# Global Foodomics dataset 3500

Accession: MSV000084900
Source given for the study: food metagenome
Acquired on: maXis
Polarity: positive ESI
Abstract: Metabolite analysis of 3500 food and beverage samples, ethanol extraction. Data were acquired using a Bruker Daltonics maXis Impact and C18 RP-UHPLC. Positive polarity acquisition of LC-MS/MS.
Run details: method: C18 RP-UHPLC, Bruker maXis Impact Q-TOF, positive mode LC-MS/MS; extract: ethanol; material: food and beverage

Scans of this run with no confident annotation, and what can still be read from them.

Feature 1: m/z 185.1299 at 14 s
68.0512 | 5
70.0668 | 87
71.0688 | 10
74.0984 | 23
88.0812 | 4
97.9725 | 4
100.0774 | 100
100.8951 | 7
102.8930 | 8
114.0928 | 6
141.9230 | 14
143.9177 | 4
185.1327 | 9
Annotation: Ion C9H17N2O2+, likely [M+H]+ of C9H16N2O2; structure open. Confidence 0.75.
Ranked candidates for C9H16N2O2 [M+H]+: 2-(azetidin-1-yl)-1-morpholin-4-ylethanone, O=C(CN1CCC1)N1CCOCC1: 0.13; something else: 0.87
Fragment ions: 68.0512 C4H6N+; 70.0668 C4H8N+; 100.0774 C5H10NO+ (C4H7NO lost); 114.0928 C6H12NO+ (C3H5NO lost)

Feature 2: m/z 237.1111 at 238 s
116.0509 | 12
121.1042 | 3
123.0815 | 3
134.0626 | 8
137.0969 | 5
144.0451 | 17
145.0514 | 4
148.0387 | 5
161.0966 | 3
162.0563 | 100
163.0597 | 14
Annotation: Tentative composition C13H17O4+. The call may need more than this one scan. Some main peaks are unassigned, so the spectrum may be mixed.

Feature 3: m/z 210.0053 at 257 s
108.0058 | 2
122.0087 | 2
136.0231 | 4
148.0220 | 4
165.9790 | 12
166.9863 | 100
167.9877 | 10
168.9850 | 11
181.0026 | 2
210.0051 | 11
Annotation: Tentative composition C9H8NOS2+. Another ion of the same compound would help confirm this. Confidence 0.86.
Fragment ions: 165.9790 C7H4NS2+ (C2H4O lost); 166.9863 C7H5NS2+•; 210.0051 precursor

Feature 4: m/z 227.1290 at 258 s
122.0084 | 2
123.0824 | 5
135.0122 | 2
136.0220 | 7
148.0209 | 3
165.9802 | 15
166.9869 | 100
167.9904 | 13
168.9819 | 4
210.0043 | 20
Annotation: Tentative composition C12H19O4+. This scan alone may not settle the call. Some main peaks are unassigned, so the spectrum may be mixed.

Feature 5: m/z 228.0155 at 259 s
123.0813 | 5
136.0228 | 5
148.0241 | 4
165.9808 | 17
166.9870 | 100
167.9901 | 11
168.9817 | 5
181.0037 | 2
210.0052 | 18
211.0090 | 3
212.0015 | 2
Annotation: Ion C9H10NO2S2+, likely [M+H]+ of C9H9NO2S2; structure open. Likely class: Benzothiazoles. Confidence 0.88.
Ranked candidates for C9H9NO2S2 [M+H]+: OC(O)CSc1nc2ccccc2s1 (in silico): 0.12; something else: 0.88
Fragment ions: 136.0228 C7H6NS+ (C2H4O2S lost); 166.9870 C7H5NS2+•; 210.0052 C9H8NOS2+ (H2O lost)

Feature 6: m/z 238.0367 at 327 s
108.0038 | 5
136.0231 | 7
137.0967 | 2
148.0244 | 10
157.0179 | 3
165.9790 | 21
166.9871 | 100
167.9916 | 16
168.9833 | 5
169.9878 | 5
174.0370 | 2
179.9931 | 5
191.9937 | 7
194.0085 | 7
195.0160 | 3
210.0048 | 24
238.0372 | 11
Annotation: Ion C11H12NOS2+, likely [M+H]+ of C11H11NOS2; structure open. Likely class: Benzothiazoles. Confidence 0.79.
Fragment ions: 136.0231 C7H6NS+; 165.9790 C7H4NS2+ (C4H8O lost); 166.9871 C7H5NS2+•; 210.0048 C9H8NOS2+ (C2H4 lost); 238.0372 precursor

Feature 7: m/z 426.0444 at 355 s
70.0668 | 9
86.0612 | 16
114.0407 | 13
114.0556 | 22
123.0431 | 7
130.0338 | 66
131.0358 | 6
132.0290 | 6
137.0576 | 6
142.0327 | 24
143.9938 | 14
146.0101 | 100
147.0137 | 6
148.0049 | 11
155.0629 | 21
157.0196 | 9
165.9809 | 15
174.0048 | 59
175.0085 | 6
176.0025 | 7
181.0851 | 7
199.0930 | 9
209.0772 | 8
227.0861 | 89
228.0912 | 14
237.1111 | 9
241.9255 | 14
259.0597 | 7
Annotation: Low-mass fragments fit 114.0556 C5H8NO2+, 86.0612 C4H8NO+, 70.0668 C4H8N+.

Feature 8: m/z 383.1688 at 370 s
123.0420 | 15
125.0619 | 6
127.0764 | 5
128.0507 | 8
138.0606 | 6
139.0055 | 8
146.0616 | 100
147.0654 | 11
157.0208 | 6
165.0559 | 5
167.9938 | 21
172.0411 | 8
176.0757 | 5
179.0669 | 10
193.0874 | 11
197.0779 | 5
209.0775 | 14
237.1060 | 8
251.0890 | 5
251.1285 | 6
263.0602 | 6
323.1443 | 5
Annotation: Low-mass fragments fit 128.0507 C9H6N+, 125.0619 C7H9O2+.

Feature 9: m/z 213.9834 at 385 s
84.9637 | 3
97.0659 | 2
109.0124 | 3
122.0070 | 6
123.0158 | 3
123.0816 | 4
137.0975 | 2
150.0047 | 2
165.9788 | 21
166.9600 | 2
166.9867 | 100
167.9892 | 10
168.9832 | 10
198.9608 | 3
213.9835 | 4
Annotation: Tentatively 2-(methyldisulfanyl)-1,3-benzothiazole, CSSc1nc2ccccc2s1 (C8H7NS3, [M+H]+). Likely class: Benzothiazoles. Confidence 0.53.
Ranked candidates for C8H7NS3 [M+H]+: 2-(methyldisulfanyl)-1,3-benzothiazole, CSSc1nc2ccccc2s1: 0.53; something else: 0.47
Fragment ions: 122.0070 C6H4NS+ (C2H4S2 lost); 165.9788 C7H4NS2+ (CH4S lost); 166.9867 C7H5NS2+•; 213.9835 precursor

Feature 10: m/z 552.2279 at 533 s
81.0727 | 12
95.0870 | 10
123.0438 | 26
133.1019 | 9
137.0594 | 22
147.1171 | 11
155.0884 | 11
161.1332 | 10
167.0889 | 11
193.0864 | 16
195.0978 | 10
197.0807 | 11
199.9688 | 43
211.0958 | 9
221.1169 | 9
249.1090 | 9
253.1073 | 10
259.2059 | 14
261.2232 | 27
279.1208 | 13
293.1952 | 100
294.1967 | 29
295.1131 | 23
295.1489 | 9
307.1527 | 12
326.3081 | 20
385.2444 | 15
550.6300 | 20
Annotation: Low-mass fragments fit 133.1019 C10H13+, 95.0870 C7H11+.

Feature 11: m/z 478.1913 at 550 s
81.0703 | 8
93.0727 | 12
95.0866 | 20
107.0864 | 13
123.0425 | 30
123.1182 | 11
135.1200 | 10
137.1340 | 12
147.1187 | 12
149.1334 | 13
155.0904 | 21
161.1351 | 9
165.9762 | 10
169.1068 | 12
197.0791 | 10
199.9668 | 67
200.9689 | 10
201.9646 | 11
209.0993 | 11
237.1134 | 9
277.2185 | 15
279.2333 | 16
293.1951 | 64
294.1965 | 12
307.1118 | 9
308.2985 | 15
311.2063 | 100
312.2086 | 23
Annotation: Low-mass fragments fit 161.1351 C12H17+, 149.1334 C11H17+, 147.1187 C11H15+, 137.1340 C10H17+, 123.1182 C9H15+, 107.0864 C8H11+, 95.0866 C7H11+, 81.0703 C6H9+.

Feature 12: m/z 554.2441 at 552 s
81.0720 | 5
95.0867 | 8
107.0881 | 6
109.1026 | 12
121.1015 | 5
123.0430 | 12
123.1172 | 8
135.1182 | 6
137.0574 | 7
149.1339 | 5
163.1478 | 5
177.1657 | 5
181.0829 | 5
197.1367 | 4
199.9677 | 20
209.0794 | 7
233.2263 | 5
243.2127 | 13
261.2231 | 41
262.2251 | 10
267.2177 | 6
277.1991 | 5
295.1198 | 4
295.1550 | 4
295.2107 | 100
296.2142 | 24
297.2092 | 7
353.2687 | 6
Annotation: Low-mass fragments fit 149.1339 C11H17+, 135.1182 C10H15+, 109.1026 C8H13+, 95.0867 C7H11+.

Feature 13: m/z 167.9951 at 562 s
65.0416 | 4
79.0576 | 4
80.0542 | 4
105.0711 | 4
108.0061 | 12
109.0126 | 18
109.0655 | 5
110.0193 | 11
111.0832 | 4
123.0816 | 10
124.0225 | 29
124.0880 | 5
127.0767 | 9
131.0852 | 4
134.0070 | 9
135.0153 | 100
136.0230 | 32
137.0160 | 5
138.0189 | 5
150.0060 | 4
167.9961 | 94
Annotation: Tentatively 2-Mercaptobenzothiazole, Sc1nc2ccccc2s1 (C7H5NS2, [M+H]+). The call may need more than this one scan. Confidence 0.55.
Ranked candidates for C7H5NS2 [M+H]+: 2-Mercaptobenzothiazole, Sc1nc2ccccc2s1: 0.55; something else: 0.45
Fragment ions: 109.0126 C6H5S+ (CHNS lost); 110.0193 C6H6S+•; 124.0225 C6H6NS+ (CS lost); 134.0070 C7H4NS+ (H2S lost); 135.0153 C7H5NS+•; 136.0230 C7H6NS+ (S lost); 167.9961 precursor

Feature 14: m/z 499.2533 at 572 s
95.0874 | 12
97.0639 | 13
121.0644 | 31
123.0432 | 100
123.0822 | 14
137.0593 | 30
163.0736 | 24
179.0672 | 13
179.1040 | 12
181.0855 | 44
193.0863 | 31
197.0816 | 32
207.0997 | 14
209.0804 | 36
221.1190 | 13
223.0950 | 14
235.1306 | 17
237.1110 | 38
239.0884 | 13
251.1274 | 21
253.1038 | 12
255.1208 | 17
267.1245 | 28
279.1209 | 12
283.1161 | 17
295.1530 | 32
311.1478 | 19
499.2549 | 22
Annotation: Low-mass fragments fit 95.0874 C7H11+.

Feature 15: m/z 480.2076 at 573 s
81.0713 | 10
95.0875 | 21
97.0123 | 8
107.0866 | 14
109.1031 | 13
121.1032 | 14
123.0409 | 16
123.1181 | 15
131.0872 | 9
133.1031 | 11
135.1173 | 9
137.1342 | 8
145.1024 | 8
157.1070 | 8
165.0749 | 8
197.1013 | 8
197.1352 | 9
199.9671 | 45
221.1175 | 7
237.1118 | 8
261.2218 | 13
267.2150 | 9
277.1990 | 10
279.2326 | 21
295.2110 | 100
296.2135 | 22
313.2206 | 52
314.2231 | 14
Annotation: Low-mass fragments fit 145.1024 C11H13+, 137.1342 C10H17+, 133.1031 C10H13+, 131.0872 C10H11+, 123.1181 C9H15+, 121.1032 C9H13+, 109.1031 C8H13+, 107.0866 C8H11+, 95.0875 C7H11+, 81.0713 C6H9+.

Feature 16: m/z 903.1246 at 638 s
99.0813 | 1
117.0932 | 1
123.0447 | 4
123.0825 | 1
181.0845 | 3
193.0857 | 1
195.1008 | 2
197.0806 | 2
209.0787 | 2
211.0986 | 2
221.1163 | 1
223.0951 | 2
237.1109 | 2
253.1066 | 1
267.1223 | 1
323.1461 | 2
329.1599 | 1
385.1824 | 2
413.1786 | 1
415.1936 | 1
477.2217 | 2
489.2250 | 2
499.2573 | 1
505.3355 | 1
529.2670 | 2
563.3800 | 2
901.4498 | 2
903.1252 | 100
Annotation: Low-mass fragments fit 117.0932 C6H13O2+.

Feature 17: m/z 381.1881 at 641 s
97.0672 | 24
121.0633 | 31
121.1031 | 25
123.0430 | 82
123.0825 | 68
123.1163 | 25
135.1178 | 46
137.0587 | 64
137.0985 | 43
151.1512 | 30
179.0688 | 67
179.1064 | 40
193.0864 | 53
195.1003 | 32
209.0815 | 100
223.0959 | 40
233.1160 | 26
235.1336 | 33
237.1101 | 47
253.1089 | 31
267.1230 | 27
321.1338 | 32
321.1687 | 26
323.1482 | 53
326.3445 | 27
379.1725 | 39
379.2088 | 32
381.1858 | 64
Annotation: Losses from the precursor: C2H4O2 to 321.1687. Low-mass fragments fit 137.0985 C9H13O+, 135.1178 C10H15+, 121.1031 C9H13+.

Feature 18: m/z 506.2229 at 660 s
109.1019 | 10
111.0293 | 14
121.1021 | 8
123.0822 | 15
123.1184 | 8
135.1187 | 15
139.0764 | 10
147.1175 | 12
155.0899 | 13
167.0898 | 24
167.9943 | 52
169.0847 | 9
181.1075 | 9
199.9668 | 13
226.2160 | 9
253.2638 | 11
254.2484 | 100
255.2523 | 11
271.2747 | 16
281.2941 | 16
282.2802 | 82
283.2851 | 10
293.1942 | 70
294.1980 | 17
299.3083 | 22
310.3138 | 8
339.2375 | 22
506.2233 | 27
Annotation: Low-mass fragments fit 135.1187 C10H15+, 123.1184 C9H15+, 121.1021 C9H13+, 109.1019 C8H13+.

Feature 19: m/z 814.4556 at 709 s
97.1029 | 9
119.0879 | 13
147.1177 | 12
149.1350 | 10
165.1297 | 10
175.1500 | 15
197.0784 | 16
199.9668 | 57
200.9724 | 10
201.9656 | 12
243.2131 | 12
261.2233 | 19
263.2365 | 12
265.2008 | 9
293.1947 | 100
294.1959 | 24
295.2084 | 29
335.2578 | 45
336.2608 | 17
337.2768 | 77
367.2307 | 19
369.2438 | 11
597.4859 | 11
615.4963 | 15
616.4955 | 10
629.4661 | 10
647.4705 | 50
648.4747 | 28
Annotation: Low-mass fragments fit 165.1297 C11H17O+, 147.1177 C11H15+, 97.1029 C7H13+.

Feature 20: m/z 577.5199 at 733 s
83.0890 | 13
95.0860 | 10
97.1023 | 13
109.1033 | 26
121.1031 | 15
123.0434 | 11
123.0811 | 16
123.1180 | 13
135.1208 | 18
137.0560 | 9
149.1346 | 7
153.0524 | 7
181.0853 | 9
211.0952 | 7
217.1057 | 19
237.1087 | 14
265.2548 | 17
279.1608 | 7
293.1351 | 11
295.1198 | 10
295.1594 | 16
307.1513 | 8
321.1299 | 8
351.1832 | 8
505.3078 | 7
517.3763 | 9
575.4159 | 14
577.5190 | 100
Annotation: Low-mass fragments fit 149.1346 C11H17+, 123.1180 C9H15+, 121.1031 C9H13+, 109.1033 C8H13+, 97.1023 C7H13+, 95.0860 C7H11+.
